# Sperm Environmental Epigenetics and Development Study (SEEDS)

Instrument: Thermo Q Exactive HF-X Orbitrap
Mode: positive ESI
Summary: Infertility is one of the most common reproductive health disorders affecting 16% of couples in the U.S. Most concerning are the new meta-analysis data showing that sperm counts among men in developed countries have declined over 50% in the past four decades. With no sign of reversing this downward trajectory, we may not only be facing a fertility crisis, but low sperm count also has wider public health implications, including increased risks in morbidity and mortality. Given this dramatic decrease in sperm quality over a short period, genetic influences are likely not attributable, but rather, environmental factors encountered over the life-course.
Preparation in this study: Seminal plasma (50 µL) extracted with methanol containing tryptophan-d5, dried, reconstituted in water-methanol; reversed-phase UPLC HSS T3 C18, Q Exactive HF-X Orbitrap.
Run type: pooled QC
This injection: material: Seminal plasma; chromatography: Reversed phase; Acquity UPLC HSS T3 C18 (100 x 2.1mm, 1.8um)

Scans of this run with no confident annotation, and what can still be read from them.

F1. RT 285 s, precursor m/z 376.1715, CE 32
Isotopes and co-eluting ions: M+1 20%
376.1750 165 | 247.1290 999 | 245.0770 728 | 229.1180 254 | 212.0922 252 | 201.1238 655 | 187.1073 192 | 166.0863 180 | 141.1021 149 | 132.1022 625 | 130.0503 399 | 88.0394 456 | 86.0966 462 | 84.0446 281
Neutral losses: C5H7NO3 to 247.1290. Main product ions: 247.1290 C10H19N2O5+, 245.0770 C9H13N2O6+, 201.1238 C9H17N2O3+, 132.1022 C6H14NO2+. Tentatively CC(C)CC(NC(=O)CCC(N)C(=O)O)C(=O)NC(CC(=O)O)C(=O)O or a related isomer (C15H25N3O8, [M+H]+). Likely class: Carboxylic acids and derivatives. Estimated probability 0.51.

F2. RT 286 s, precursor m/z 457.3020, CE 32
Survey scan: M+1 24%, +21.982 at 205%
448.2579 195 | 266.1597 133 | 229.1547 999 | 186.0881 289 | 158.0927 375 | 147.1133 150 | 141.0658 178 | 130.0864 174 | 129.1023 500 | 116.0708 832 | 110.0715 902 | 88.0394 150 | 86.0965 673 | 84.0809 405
Main product ions: 229.1547 C11H21N2O3+, 116.0708 C5H10NO2+, 110.0715 C5H8N3+. Tentative composition C22H41N4O6+. Estimated probability 0.77.

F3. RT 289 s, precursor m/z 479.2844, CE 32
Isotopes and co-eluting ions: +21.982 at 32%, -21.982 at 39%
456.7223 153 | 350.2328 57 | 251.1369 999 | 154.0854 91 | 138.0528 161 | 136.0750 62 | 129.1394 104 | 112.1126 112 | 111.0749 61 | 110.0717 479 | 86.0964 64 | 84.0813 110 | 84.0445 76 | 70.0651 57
Tentative composition C22H40N4NaO6+. Another ion of the same compound would help confirm this. Estimated probability 0.71.

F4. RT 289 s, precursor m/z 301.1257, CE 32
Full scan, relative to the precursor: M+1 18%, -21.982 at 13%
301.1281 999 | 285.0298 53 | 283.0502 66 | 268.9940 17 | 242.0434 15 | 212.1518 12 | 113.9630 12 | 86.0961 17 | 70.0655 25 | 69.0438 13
Low-mass fragments fit 86.0961 C5H12N+, 70.0655 C4H8N+. Commonly read as 86.0961 (leucine or isoleucine immonium), 70.0655 (proline immonium), though other structures fit. No formula scored well. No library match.

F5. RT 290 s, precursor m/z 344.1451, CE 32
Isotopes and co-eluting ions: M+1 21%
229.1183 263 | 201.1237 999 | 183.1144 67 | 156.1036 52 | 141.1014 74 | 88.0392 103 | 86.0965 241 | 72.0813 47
Assigned ions: 229.1183 C10H17N2O4+, 201.1237 C9H17N2O3+, 86.0965 C5H12N+. Likely formula C14H23N3O8 ([M+H-H2O]+, ion C14H22N3O7+). Estimated probability 0.80.
Candidates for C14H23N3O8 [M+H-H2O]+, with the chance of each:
- Asp-Leu-Asp, CC(C)CC(NC(=O)C(N)CC(=O)O)C(=O)NC(CC(=O)O)C(=O)O, p=0.19
- none of these, p=0.81

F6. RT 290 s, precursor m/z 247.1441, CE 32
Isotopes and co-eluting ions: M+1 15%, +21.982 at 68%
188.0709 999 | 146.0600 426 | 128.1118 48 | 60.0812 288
Neutral losses: C3H9N to 188.0709. [M]+ of C14H19N2O2, probably Hypaphorine, C[N+](C)(C)C(Cc1c[nH]c2ccccc12)C(=O)O. Likely class: Carboxylic acids and derivatives. Estimated probability 0.90.
Candidates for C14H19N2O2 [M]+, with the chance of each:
- Hypaphorine, C[N+](C)(C)C(Cc1c[nH]c2ccccc12)C(=O)O, p=0.90
- none of these, p=0.10

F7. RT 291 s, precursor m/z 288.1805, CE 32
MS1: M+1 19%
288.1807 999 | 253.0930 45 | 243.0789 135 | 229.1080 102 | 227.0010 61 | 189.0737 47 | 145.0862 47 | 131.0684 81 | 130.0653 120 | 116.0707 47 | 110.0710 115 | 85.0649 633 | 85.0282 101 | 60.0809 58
Neutral losses: C3H9N to 229.1080. Assigned ions: 229.1080 C11H17O5+, 130.0653 C9H8N+, 85.0649 C5H9O+. Tentative composition C14H26NO5+. Estimated probability 0.50.
Candidates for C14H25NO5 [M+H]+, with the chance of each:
- C[N+](C)(C)CC(CC(=O)[O-])OC(=O)CC1CCCCO1 (in silico), p=0.09
- none of these, p=0.91

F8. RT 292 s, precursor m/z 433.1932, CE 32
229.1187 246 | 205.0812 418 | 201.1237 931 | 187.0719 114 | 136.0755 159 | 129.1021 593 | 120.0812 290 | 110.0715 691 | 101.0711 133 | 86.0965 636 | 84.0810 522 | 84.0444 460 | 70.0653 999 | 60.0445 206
Likely formula C17H28N4O9 ([M+H]+, ion C17H29N4O9+). Likely class: Polypeptides. A better scan would help confirm this. Estimated probability 0.93. The spectrum may be mixed.

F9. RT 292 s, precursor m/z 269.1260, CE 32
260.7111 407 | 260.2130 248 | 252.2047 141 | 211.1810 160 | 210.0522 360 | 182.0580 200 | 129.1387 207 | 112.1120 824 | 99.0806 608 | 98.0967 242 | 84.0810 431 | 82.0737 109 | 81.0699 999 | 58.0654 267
Neutral losses: C3H9N to 210.0522. [M+Na]+ of C14H18N2O2, probably Hypaphorine, C[N+](C)(C)C(Cc1c[nH]c2ccccc12)C(=O)O. A better scan would help confirm this. Estimated probability 0.74.
Candidates, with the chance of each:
- Hypaphorine, C[N+](C)(C)C(Cc1c[nH]c2ccccc12)C(=O)O as [M+Na]+, p=0.74
- 3-(1H-indol-3-yl)-2-(propylamino)propanoic acid, CCCNC(Cc1c[nH]c2ccccc12)C(=O)O as [M+Na]+, p=0.05
- none of these, p=0.21

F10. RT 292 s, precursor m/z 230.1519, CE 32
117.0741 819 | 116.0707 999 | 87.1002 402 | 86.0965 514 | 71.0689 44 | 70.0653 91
Low-mass fragments fit 116.0707 C5H10NO2+, 86.0965 C5H12N+, 70.0653 C4H8N+. Commonly read as 86.0965 (leucine or isoleucine immonium), though other structures fit. No formula scored well. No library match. The spectrum may be mixed.

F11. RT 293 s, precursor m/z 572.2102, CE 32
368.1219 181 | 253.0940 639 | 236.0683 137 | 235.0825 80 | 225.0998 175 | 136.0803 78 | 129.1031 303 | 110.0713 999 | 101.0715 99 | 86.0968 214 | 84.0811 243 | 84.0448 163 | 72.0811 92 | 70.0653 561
Likely formula C25H29N7O9 ([M+H]+, ion C25H30N7O9+). Likely class: Polypeptides. A better scan would help confirm this. Estimated probability 0.90.
Candidates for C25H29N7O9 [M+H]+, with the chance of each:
- NC(CC(=O)O)C(=O)NC(Cc1cnc[nH]1)C(=O)NC(CC(=O)O)C(=O)NC(Cc1c[nH]c2ccccc12)C(=O)O (in silico), p=0.18
- none of these, p=0.82

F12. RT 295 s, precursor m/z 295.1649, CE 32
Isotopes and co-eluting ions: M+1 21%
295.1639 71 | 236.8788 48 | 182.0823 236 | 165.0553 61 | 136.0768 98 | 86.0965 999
Tentatively H-Leu-Tyr-OH, CC(C)CC(N)C(=O)NC(Cc1ccc(O)cc1)C(=O)O or a related isomer (C15H22N2O4, [M+H]+). The call may need more than this one scan. Estimated probability 0.53.
Candidates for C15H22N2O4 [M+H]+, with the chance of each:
- H-Leu-Tyr-OH, CC(C)CC(N)C(=O)NC(Cc1ccc(O)cc1)C(=O)O, p=0.18
- Ile-Tyr, CCC(C)C(N)C(=O)NC(Cc1ccc(O)cc1)C(=O)O, p=0.09
- none of these, p=0.73

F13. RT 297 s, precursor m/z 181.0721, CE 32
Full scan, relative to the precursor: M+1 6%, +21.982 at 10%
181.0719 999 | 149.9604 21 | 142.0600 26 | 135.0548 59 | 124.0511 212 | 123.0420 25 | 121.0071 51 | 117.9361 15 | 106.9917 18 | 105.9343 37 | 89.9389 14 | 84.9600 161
[M+H]+ of C7H8N4O2, probably Theophylline, Cn1c(=O)c2[nH]cnc2n(C)c1=O.

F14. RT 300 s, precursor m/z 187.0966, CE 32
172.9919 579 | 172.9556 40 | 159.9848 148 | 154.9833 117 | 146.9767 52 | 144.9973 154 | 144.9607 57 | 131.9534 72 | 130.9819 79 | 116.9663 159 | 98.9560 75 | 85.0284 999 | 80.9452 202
Tentative composition C9H15O4+. Much of the strong signal is not assigned to this ion. The spectrum may be mixed.

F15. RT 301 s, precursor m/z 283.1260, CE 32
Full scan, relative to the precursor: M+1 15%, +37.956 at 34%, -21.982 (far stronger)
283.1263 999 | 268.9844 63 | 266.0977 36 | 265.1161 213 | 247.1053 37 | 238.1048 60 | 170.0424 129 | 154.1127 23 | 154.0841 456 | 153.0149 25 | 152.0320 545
Neutral losses: H2O to 265.1161, CH3NO to 238.1048, C5H7NO3 to 154.0841. Fragment formulas: 265.1161 C11H18N2NaO4+, 170.0424 C5H9NNaO4+, 154.0841 C6H13NNaO2+, 152.0320 C5H7NNaO3+. Tentatively gamma-Glutamylleucine, CC(C)CC(NC(=O)CCC(N)C(=O)O)C(=O)O or a related isomer (C11H20N2O5, [M+Na]+). Likely class: Carboxylic acids and derivatives. Estimated probability 0.54.
Candidates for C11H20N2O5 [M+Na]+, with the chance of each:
- gamma-Glutamylleucine, CC(C)CC(NC(=O)CCC(N)C(=O)O)C(=O)O, p=0.15
- gamma-Glu-Ile, CCC(C)C(NC(=O)CCC(N)C(=O)O)C(=O)O, p=0.05
- none of these, p=0.80

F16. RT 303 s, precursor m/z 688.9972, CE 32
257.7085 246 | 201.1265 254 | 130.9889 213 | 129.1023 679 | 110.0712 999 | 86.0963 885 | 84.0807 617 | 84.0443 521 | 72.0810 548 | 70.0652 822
Low-mass fragments fit 129.1023 C6H13N2O+, 110.0712 C5H8N3+, 86.0963 C5H12N+, 84.0807 C5H10N+, 70.0652 C4H8N+. Commonly read as 110.0712 (histidine immonium), 86.0963 (leucine or isoleucine immonium), 84.0807 (lysine or pipecolate immonium), though other structures fit. No formula scored well. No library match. The spectrum may be mixed.

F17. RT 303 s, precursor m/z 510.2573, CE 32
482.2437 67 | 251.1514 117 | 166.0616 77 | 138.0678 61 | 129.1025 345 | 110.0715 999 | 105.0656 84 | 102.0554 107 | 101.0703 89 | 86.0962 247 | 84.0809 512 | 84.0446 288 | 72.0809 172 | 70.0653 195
Likely formula C23H35N5O8 ([M+H]+, ion C23H36N5O8+). Likely class: Polypeptides. A better scan would help confirm this. Estimated probability 0.93. The spectrum may be mixed.
Candidates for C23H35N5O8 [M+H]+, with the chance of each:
- CCC(C)C(N)C(=O)NC(CO)C(=O)NC(Cc1ccc(O)cc1)C(=O)NC(CCC(N)=O)C(=O)O (in silico), p=0.12
- none of these, p=0.88

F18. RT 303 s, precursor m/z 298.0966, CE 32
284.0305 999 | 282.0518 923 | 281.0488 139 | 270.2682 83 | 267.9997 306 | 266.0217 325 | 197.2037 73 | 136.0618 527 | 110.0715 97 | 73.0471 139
Fragment formulas: 136.0618 C5H6N5+, 110.0715 C5H8N3+. Ion formula C11H16N5O3S+; adduct and structure open. Much of the strong signal is not assigned to this ion.

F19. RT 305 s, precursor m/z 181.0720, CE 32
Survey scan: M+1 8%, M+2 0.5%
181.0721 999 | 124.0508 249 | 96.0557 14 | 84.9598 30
[M+H]+ of C7H8N4O2, probably Theophylline, Cn1c(=O)c2[nH]cnc2n(C)c1=O. Likely class: Imidazopyrimidines. Estimated probability 0.82.
Candidates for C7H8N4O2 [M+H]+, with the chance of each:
- Theophylline, Cn1c(=O)c2[nH]cnc2n(C)c1=O, p=0.82
- Paraxanthine, Cn1c(O)nc2ncn(C)c2c1=O, p=0.04
- none of these, p=0.14

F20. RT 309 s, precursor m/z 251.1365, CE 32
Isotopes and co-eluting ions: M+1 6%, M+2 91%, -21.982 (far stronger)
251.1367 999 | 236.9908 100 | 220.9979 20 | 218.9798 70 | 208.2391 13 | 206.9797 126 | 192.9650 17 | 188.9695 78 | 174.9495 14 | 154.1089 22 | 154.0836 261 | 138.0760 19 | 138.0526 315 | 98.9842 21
Likely formula C11H20N2O3 ([M+Na]+, ion C11H20N2NaO3+). Likely class: Carboxylic acids and derivatives. A better scan would help confirm this. Estimated probability 0.91.

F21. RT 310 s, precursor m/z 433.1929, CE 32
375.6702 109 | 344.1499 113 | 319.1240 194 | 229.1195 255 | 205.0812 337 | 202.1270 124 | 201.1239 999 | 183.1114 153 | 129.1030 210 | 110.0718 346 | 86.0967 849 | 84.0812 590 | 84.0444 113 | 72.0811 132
Likely formula C17H28N4O9 ([M+H]+, ion C17H29N4O9+). Likely class: Polypeptides. A better scan would help confirm this. Estimated probability 0.93. The spectrum may be mixed.

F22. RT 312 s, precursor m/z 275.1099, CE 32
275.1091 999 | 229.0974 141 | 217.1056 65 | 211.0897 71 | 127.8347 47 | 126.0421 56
Tentative composition C10H20NaO7+. A better scan would help confirm this.

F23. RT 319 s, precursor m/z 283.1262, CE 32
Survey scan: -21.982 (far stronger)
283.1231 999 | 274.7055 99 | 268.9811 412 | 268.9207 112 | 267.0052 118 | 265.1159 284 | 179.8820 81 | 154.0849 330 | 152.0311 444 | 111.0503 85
Neutral losses: H2O to 265.1159, C5H7NO3 to 154.0849. No formula scored well. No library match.

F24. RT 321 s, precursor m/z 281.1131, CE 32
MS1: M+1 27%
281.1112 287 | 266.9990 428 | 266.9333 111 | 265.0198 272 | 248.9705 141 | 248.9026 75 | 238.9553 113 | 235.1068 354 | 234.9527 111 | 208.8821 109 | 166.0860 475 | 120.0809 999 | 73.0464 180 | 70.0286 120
Neutral losses: CH2O2 to 235.1068. Fragment formulas: 166.0860 C9H12NO2+, 120.0809 C8H10N+, 70.0286 C3H4NO+. Tentatively Asp-Phe, NC(CC(=O)O)C(=O)NC(Cc1ccccc1)C(=O)O or a related isomer (C13H16N2O5, [M+H]+).

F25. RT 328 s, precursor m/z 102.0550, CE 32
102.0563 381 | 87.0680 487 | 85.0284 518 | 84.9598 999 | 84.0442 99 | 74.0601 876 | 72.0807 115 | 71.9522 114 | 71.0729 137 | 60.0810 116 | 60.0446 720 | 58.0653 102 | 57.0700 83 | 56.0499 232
Neutral losses: NH3 to 85.0284, CO to 74.0601, C2H2O to 60.0446. Main product ions: 85.0284 C4H5O2+, 84.0442 C4H6NO+, 74.0601 C3H8NO+, 60.0446 C2H6NO+, 58.0653 C3H8N+, 56.0499 C3H6N+. Ion formula C4H8NO2+; adduct and structure open. Estimated probability 0.98. The spectrum may be mixed.

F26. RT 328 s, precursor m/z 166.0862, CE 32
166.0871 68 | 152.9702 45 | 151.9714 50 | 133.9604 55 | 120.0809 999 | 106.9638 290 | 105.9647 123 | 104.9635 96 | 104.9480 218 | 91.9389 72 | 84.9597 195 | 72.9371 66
Neutral losses: CH2O2 to 120.0809. Ion formula C9H12NO2+; adduct and structure open. Estimated probability 1.00. The spectrum may be mixed.
Candidates, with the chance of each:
- Cinnamic acid, O=C(O)C=Cc1ccccc1 as [M+NH4]+, p=0.26
- Phenylalanine, NC(Cc1ccccc1)C(=O)O as [M+H]+, p=0.10
- none of these, p=0.64

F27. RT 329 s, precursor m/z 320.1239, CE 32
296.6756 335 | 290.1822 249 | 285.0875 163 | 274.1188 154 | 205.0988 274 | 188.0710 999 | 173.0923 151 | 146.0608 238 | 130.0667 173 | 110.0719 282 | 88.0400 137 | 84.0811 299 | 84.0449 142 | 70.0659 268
Tentatively aspartyltryptophan, NC(CC(=O)O)C(=O)NC(Cc1c[nH]c2ccccc12)C(=O)O or a related isomer (C15H17N3O5, [M+H]+). Likely class: Carboxylic acids and derivatives. Estimated probability 0.52. The spectrum may be mixed.
Candidates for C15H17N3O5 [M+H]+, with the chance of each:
- aspartyltryptophan, NC(CC(=O)O)C(=O)NC(Cc1c[nH]c2ccccc12)C(=O)O, p=0.41
- none of these, p=0.59

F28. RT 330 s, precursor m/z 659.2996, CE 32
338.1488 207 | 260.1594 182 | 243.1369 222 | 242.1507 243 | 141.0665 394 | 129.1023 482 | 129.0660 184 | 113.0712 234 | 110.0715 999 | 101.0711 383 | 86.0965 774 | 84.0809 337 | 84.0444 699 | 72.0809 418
Low-mass fragments fit 129.1023 C6H13N2O+, 110.0715 C5H8N3+, 86.0965 C5H12N+, 84.0444 C4H6NO+, 72.0809 C4H10N+. Commonly read as 110.0715 (histidine immonium), 86.0965 (leucine or isoleucine immonium), 84.0444 (glutamate or glutamine fragment), though other structures fit. No formula scored well. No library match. The spectrum may be mixed.

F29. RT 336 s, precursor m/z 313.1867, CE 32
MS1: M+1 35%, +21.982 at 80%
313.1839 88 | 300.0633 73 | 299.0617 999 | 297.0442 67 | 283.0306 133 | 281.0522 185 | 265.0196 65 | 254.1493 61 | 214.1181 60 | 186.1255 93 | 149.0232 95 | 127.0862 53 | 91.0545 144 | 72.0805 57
Low-mass fragments fit 91.0545 C7H7+, 72.0805 C4H10N+. No formula scored well. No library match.
